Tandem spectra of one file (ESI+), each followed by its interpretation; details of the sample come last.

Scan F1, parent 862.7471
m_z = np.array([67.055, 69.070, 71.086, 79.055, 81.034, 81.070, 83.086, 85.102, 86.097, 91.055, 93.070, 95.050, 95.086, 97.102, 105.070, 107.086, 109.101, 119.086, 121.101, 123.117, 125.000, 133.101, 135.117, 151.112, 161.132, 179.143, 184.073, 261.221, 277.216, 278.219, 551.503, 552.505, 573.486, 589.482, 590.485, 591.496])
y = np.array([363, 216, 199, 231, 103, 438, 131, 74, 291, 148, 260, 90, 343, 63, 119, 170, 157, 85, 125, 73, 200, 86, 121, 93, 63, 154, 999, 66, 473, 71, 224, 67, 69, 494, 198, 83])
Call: By mass alone: 161.132 C12H17+, 135.117 C10H15+, 133.101 C10H13+, 123.117 C9H15+, 121.101 C9H13+, 119.086 C9H11+, 109.101 C8H13+, 107.086 C8H11+, 105.070 C8H9+, 97.102 C7H13+, 95.086 C7H11+, 95.050 C6H7O+, 93.070 C7H9+, 91.055 C7H7+, 86.097 C5H12N+, 85.102 C6H13+, 83.086 C6H11+, 81.070 C6H9+, 81.034 C5H5O+, 79.055 C6H7+, 71.086 C5H11+, 69.070 C5H9+, 67.055 C5H7+. It comes off at 5.2 min.

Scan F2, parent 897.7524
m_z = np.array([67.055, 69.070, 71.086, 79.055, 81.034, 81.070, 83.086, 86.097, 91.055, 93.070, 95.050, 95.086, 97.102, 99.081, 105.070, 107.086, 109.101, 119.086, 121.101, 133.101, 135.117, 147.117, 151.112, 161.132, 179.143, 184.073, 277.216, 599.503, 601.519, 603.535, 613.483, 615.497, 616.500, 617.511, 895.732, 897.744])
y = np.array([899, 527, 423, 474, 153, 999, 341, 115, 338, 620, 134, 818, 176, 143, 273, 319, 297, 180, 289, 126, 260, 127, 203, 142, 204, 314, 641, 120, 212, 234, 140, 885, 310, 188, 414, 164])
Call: By mass alone: 161.132 C12H17+, 147.117 C11H15+, 135.117 C10H15+, 133.101 C10H13+, 121.101 C9H13+, 119.086 C9H11+, 109.101 C8H13+, 107.086 C8H11+, 105.070 C8H9+, 99.081 C6H11O+, 97.102 C7H13+, 95.086 C7H11+, 95.050 C6H7O+, 93.070 C7H9+, 91.055 C7H7+, 86.097 C5H12N+, 83.086 C6H11+, 81.070 C6H9+, 81.034 C5H5O+, 79.055 C6H7+, 71.086 C5H11+, 69.070 C5H9+, 67.055 C5H7+. Commonly read as 91.055 (benzyl or tropylium), though other structures fit. It comes off at 5.3 min.

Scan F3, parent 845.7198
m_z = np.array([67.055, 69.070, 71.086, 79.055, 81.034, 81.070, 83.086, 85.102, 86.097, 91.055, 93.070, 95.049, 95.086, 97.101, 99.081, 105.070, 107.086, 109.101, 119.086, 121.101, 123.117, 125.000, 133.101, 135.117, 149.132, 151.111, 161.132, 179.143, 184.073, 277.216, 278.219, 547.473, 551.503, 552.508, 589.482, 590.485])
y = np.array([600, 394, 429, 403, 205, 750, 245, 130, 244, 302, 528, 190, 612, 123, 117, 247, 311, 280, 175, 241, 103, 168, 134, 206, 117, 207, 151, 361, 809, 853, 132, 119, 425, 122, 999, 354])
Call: By mass alone: 161.132 C12H17+, 149.132 C11H17+, 135.117 C10H15+, 133.101 C10H13+, 123.117 C9H15+, 121.101 C9H13+, 119.086 C9H11+, 109.101 C8H13+, 107.086 C8H11+, 105.070 C8H9+, 99.081 C6H11O+, 97.101 C7H13+, 95.086 C7H11+, 95.049 C6H7O+, 93.070 C7H9+, 91.055 C7H7+, 86.097 C5H12N+, 85.102 C6H13+, 83.086 C6H11+, 81.070 C6H9+, 81.034 C5H5O+, 79.055 C6H7+, 71.086 C5H11+, 69.070 C5H9+, 67.055 C5H7+. Commonly read as 91.055 (benzyl or tropylium), though other structures fit. It comes off at 5.3 min.

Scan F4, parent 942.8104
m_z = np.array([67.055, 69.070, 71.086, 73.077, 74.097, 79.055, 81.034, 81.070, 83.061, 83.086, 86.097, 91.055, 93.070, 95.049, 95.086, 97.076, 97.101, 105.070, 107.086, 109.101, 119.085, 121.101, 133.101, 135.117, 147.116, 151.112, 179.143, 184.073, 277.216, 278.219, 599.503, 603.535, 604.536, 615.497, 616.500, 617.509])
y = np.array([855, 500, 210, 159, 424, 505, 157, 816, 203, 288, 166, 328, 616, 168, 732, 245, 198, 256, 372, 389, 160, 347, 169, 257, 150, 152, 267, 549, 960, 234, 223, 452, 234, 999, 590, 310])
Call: By mass alone: 135.117 C10H15+, 133.101 C10H13+, 121.101 C9H13+, 119.085 C9H11+, 109.101 C8H13+, 107.086 C8H11+, 105.070 C8H9+, 97.101 C7H13+, 97.076 C5H9N2+, 95.086 C7H11+, 95.049 C6H7O+, 93.070 C7H9+, 91.055 C7H7+, 86.097 C5H12N+, 83.086 C6H11+, 83.061 C4H7N2+, 81.070 C6H9+, 81.034 C5H5O+, 79.055 C6H7+, 74.097 C4H12N+, 73.077 C3H9N2+, 71.086 C5H11+, 69.070 C5H9+, 67.055 C5H7+. Commonly read as 91.055 (benzyl or tropylium), though other structures fit. It comes off at 5.4 min.

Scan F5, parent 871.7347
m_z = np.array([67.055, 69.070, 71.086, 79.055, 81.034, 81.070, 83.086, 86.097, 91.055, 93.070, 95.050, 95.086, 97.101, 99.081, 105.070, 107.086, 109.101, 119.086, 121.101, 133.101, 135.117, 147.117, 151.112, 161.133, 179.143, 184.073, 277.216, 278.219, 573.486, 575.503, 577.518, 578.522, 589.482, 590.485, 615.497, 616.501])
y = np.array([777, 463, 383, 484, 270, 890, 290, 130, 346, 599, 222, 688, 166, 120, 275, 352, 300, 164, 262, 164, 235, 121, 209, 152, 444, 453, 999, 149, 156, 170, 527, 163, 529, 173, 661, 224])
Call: By mass alone: 161.133 C12H17+, 147.117 C11H15+, 135.117 C10H15+, 133.101 C10H13+, 121.101 C9H13+, 119.086 C9H11+, 109.101 C8H13+, 107.086 C8H11+, 105.070 C8H9+, 99.081 C6H11O+, 97.101 C7H13+, 95.086 C7H11+, 95.050 C6H7O+, 93.070 C7H9+, 91.055 C7H7+, 86.097 C5H12N+, 83.086 C6H11+, 81.070 C6H9+, 81.034 C5H5O+, 79.055 C6H7+, 71.086 C5H11+, 69.070 C5H9+, 67.055 C5H7+. Commonly read as 91.055 (benzyl or tropylium), though other structures fit. It comes off at 5.4 min.

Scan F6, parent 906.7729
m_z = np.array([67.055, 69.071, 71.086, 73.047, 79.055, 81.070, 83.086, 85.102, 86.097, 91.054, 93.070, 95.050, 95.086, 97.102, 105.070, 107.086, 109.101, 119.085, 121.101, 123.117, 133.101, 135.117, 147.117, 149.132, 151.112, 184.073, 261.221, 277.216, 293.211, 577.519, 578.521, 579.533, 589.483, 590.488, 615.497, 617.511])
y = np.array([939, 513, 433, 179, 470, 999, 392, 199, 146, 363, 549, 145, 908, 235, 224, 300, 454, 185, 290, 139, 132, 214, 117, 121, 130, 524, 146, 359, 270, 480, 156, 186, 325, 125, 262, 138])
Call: By mass alone: 149.132 C11H17+, 147.117 C11H15+, 135.117 C10H15+, 133.101 C10H13+, 123.117 C9H15+, 121.101 C9H13+, 119.085 C9H11+, 109.101 C8H13+, 107.086 C8H11+, 105.070 C8H9+, 97.102 C7H13+, 95.086 C7H11+, 95.050 C6H7O+, 93.070 C7H9+, 91.054 C7H7+, 86.097 C5H12N+, 85.102 C6H13+, 83.086 C6H11+, 81.070 C6H9+, 79.055 C6H7+, 71.086 C5H11+, 69.071 C5H9+, 67.055 C5H7+. Commonly read as 91.054 (benzyl or tropylium), though other structures fit. It comes off at 5.5 min.

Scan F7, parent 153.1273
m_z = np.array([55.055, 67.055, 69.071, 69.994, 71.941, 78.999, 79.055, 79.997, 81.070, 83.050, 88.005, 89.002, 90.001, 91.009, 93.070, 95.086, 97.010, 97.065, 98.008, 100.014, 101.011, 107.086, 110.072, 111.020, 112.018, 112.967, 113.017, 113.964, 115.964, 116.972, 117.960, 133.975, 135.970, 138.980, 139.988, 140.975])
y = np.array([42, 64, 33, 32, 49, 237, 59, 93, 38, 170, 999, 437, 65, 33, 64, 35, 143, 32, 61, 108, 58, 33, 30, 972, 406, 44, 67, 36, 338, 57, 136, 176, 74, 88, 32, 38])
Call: Ion C10H17O+, likely [M+H]+ of C10H16O; structure open. Much of the strong signal is not assigned to this ion. It comes off at 5.6 min.

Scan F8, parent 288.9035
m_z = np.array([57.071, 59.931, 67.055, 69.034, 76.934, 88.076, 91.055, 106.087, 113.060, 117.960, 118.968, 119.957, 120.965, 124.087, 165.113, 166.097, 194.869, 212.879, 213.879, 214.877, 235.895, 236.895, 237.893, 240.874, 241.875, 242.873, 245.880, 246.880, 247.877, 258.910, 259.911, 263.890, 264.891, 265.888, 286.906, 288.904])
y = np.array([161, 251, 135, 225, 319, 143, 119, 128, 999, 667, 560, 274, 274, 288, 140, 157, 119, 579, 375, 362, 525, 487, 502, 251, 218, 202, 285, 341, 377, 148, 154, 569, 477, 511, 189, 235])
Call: Likely inorganic or metal-containing ion. Estimated probability 0.80. It comes off at 5.8 min.

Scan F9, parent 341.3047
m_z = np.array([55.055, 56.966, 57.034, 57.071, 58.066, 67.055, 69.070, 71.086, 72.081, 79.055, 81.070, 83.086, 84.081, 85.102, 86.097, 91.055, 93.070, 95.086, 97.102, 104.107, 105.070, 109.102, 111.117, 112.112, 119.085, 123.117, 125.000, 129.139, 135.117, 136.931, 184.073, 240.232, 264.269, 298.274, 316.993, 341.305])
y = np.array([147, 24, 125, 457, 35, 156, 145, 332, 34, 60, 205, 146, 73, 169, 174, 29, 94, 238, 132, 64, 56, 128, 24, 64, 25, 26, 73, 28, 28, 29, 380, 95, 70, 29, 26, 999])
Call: By mass alone: 135.117 C10H15+, 129.139 C7H17N2+, 123.117 C9H15+, 119.085 C9H11+, 112.112 C7H14N+, 111.117 C8H15+, 109.102 C8H13+, 105.070 C8H9+, 104.107 C5H14NO+, 97.102 C7H13+, 95.086 C7H11+, 93.070 C7H9+, 91.055 C7H7+, 86.097 C5H12N+, 85.102 C6H13+, 84.081 C5H10N+, 83.086 C6H11+, 81.070 C6H9+, 79.055 C6H7+, 72.081 C4H10N+, 71.086 C5H11+, 69.070 C5H9+, 67.055 C5H7+, 58.066 C3H8N+, 57.071 C4H9+, 57.034 C3H5O+, 55.055 C4H7+. Commonly read as 84.081 (lysine or pipecolate immonium), though other structures fit. It comes off at 5.8 min.

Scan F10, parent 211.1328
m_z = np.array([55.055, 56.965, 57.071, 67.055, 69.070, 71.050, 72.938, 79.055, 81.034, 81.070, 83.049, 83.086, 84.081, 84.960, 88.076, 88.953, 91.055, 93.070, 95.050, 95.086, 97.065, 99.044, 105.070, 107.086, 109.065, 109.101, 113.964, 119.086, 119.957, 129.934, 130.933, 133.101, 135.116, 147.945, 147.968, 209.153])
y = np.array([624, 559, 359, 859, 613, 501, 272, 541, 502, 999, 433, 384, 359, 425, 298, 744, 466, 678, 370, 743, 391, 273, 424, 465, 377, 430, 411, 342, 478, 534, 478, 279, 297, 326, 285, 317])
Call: By mass alone: 133.101 C10H13+, 119.086 C9H11+, 109.101 C8H13+, 109.065 C7H9O+, 107.086 C8H11+, 105.070 C8H9+, 99.044 C5H7O2+, 97.065 C6H9O+, 95.086 C7H11+, 95.050 C6H7O+, 93.070 C7H9+, 91.055 C7H7+, 88.076 C4H10NO+, 83.086 C6H11+, 83.049 C5H7O+, 81.070 C6H9+, 81.034 C5H5O+, 79.055 C6H7+, 71.050 C4H7O+, 69.070 C5H9+, 67.055 C5H7+, 57.071 C4H9+, 55.055 C4H7+. Commonly read as 91.055 (benzyl or tropylium), though other structures fit. It comes off at 5.9 min.

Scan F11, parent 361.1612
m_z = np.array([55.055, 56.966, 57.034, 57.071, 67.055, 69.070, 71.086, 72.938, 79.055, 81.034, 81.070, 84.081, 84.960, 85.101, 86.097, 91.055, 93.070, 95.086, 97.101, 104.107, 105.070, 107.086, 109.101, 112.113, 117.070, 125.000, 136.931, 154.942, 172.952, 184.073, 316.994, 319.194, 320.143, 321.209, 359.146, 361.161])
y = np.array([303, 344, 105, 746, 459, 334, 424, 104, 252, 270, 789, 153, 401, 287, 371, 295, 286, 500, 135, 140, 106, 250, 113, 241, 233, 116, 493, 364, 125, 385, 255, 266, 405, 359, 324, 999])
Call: By mass alone: 117.070 C9H9+, 112.113 C7H14N+, 109.101 C8H13+, 107.086 C8H11+, 105.070 C8H9+, 104.107 C5H14NO+, 97.101 C7H13+, 95.086 C7H11+, 93.070 C7H9+, 91.055 C7H7+, 86.097 C5H12N+, 85.101 C6H13+, 84.081 C5H10N+, 81.070 C6H9+, 81.034 C5H5O+, 79.055 C6H7+, 71.086 C5H11+, 69.070 C5H9+, 67.055 C5H7+, 57.071 C4H9+, 57.034 C3H5O+, 55.055 C4H7+. Commonly read as 104.107 (choline), 91.055 (benzyl or tropylium), 84.081 (lysine or pipecolate immonium), though other structures fit. It comes off at 5.9 min.

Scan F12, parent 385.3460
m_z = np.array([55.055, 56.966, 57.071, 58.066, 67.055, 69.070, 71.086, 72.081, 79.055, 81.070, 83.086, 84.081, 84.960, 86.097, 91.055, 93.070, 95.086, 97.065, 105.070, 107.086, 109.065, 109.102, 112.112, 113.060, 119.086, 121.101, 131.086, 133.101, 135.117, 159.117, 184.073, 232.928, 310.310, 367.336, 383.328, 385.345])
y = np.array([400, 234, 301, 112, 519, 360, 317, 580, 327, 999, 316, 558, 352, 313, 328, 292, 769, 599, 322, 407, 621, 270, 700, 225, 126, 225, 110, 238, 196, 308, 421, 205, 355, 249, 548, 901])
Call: By mass alone: 159.117 C12H15+, 135.117 C10H15+, 133.101 C10H13+, 131.086 C10H11+, 121.101 C9H13+, 119.086 C9H11+, 113.060 C6H9O2+, 112.112 C7H14N+, 109.102 C8H13+, 109.065 C7H9O+, 107.086 C8H11+, 105.070 C8H9+, 97.065 C6H9O+, 95.086 C7H11+, 93.070 C7H9+, 91.055 C7H7+, 86.097 C5H12N+, 84.081 C5H10N+, 83.086 C6H11+, 81.070 C6H9+, 79.055 C6H7+, 72.081 C4H10N+, 71.086 C5H11+, 69.070 C5H9+, 67.055 C5H7+, 58.066 C3H8N+, 57.071 C4H9+, 55.055 C4H7+. Commonly read as 91.055 (benzyl or tropylium), 84.081 (lysine or pipecolate immonium), though other structures fit. It comes off at 6.0 min.

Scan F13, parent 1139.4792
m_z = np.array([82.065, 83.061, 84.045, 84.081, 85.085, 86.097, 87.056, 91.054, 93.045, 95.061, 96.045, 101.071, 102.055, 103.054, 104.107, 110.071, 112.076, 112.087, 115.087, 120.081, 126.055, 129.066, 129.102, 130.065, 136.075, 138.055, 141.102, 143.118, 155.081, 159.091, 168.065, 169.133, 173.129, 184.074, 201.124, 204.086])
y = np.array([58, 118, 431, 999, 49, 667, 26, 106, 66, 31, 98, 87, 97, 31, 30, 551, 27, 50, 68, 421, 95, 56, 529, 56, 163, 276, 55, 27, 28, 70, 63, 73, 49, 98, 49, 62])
ann = ["C5H8N+", "C4H7N2+", "C4H6NO+", "C5H10N+", "", "C5H12N+", "", "C7H7+", "C5H5N2+", "", "C5H6NO+", "C4H9N2O+", "C4H8NO2+", "", "", "C5H8N3+", "", "C5H10N3+", "C5H11N2O+", "C8H10N+", "C6H8NO2+", "C5H9N2O2+", "C6H13N2O+", "C9H8N+", "C8H10NO+", "C7H8NO2+", "C7H13N2O+", "", "", "C10H11N2+", "C8H10NO3+", "C9H17N2O+", "C8H17N2O2+", "", "C9H17N2O3+", "C8H14NO5+"]
Call: Ion formula probably C55H71N12O11S2+. Estimated probability 0.59. It comes off at 6.0 min.

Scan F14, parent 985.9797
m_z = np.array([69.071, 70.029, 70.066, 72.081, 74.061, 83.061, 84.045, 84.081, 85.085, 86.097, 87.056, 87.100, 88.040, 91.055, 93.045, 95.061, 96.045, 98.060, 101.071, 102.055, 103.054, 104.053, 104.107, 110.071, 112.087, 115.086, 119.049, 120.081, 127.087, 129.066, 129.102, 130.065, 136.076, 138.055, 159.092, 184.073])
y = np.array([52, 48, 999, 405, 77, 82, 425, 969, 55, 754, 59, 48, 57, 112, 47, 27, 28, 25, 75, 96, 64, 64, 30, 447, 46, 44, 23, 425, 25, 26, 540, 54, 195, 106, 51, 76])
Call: By mass alone: 159.092 C10H11N2+, 136.076 C8H10NO+, 130.065 C9H8N+, 120.081 C8H10N+, 110.071 C5H8N3+, 103.054 C8H7+, 102.055 C4H8NO2+, 101.071 C4H9N2O+, 91.055 C7H7+, 88.040 C3H6NO2+, 87.056 C3H7N2O+, 86.097 C5H12N+, 84.081 C5H10N+, 84.045 C4H6NO+, 83.061 C4H7N2+, 74.061 C3H8NO+, 72.081 C4H10N+, 70.066 C4H8N+, 69.071 C5H9+. Commonly read as 136.076 (tyrosine immonium), 120.081 (phenylalanine immonium), 110.071 (histidine immonium), though other structures fit. It comes off at 6.0 min.

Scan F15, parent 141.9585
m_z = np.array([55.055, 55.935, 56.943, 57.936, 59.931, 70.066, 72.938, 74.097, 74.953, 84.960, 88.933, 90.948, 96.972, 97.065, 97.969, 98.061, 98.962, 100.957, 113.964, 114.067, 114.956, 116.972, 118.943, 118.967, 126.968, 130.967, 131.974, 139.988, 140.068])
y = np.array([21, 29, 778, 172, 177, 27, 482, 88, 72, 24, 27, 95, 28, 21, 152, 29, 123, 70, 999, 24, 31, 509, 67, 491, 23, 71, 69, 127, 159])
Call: Likely inorganic or metal-containing ion. Estimated probability 0.80. It comes off at 6.0 min.

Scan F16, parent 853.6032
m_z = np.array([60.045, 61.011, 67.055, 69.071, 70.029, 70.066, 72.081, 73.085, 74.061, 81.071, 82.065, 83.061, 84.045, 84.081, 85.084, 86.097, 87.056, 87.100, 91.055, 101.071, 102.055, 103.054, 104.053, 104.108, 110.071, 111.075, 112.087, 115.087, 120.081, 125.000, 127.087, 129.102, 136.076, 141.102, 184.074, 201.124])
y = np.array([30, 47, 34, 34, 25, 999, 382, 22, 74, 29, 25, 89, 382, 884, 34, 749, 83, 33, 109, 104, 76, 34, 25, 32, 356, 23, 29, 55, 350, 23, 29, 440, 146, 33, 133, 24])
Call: By mass alone: 120.081 C8H10N+, 115.087 C5H11N2O+, 110.071 C5H8N3+, 102.055 C4H8NO2+, 101.071 C4H9N2O+, 91.055 C7H7+, 87.056 C3H7N2O+, 86.097 C5H12N+, 84.081 C5H10N+, 84.045 C4H6NO+, 83.061 C4H7N2+, 74.061 C3H8NO+, 72.081 C4H10N+, 70.066 C4H8N+. Commonly read as 120.081 (phenylalanine immonium), 110.071 (histidine immonium), 84.081 (lysine or pipecolate immonium), though other structures fit. It comes off at 6.0 min.

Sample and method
Organism or sample type: Mus musculus
MS platform: Q Exactive
Study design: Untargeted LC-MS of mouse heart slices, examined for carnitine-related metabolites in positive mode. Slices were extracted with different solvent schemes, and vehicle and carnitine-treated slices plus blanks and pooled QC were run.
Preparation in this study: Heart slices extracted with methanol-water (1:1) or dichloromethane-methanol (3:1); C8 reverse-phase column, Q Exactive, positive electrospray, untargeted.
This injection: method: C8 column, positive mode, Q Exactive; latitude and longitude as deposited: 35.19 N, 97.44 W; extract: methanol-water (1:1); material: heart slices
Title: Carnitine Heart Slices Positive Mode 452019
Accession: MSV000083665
